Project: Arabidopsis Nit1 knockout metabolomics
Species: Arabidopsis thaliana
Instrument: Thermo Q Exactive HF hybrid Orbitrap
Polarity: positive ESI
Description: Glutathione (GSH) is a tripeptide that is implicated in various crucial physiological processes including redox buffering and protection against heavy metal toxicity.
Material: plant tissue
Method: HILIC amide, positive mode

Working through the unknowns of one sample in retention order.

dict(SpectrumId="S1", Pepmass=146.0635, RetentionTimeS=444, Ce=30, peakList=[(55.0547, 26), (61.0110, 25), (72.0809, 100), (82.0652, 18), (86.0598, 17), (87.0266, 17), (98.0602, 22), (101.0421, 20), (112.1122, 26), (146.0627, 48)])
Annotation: [M+H]+ of C6H11NOS; a weak lead is 5-methylsulfinylpentyl nitrile, C[S+]([O-])CCCCC#N or something close to it. Likely class: Sulfoxides. The spectrum may be mixed.
Fragment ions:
55.0547 C4H7+ loss of C2H5NOS
61.0110 C2H5S+ loss of C4H7NO
72.0809 C4H10N+ loss of C2H2OS
82.0652 C5H8N+ loss of CH4OS
86.0598 C4H8NO+ loss of C2H4S
87.0266 C4H7S+ loss of C2H5NO
98.0602 C5H8NO+ loss of CH4S
101.0421 C5H9S+ loss of CH3NO
146.0627 C6H12NOS+ (precursor)
Structure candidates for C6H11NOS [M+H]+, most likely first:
38% 5-methylsulfinylpentyl nitrile, C[S+]([O-])CCCCC#N
62% not listed

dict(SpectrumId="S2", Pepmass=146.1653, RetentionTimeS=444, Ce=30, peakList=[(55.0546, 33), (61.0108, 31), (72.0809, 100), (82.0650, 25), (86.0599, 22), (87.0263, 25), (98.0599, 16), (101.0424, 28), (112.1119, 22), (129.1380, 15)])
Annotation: Likely spermidine, NCCCCNCCCN or a close isomer (C7H19N3, [M+H]+). The spectrum may be mixed.

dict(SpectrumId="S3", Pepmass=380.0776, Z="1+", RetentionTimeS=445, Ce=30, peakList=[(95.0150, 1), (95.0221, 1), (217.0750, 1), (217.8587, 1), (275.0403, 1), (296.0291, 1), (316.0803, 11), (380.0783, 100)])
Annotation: Formula candidates: C15H19NNaO7S+, score 0.33.

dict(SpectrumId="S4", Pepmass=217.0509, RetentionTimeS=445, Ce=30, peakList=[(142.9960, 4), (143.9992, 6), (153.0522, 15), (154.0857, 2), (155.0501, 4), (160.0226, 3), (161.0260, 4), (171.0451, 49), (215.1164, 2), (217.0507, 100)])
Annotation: Tentative composition C7H14NaO4S+.
Fragment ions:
153.0522 C6H10NaO3+ loss of CH4OS
155.0501 C6H12NaOS+ loss of CH2O3
161.0260 C6H9O3S+ loss of CH5NaO
171.0451 C6H12NaO2S+ loss of CH2O2
217.0507 C7H14NaO4S+ (precursor)

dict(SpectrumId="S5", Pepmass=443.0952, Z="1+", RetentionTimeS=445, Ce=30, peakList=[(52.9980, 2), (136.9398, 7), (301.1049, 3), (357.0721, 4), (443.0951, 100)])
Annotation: Ion formula C17H24KO11+; adduct and structure open. This ion alone may not settle the call.

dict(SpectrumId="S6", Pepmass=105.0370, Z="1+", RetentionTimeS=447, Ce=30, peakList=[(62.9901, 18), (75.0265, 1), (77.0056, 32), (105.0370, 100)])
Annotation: Ion C4H9OS+, likely [M+H]+ of C4H8OS; structure open.
Fragment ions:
62.9901 CH3OS+ loss of C3H6
77.0056 C2H5OS+ loss of C2H4
105.0370 C4H9OS+ (precursor)
Structure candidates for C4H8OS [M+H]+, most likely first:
38% tetrahydrothiophene 1-oxide, O=S1CCCC1
62% not listed

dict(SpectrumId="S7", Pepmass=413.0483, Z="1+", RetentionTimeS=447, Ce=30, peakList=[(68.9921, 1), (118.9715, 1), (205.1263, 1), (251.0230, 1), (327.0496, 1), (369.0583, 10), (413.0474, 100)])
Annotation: Tentative composition C18H14NaO10+. This scan alone may not settle the call.
Fragment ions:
327.0496 C17H11O7+ loss of CH3NaO3
369.0583 C17H14NaO8+ loss of CO2
413.0474 C18H14NaO10+ (precursor)

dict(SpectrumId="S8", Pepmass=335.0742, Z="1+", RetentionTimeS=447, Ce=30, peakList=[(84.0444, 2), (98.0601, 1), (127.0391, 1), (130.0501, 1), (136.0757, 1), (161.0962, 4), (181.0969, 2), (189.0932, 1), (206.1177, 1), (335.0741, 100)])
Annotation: Tentative composition C11H20KO9+. This ion alone may not settle the call.
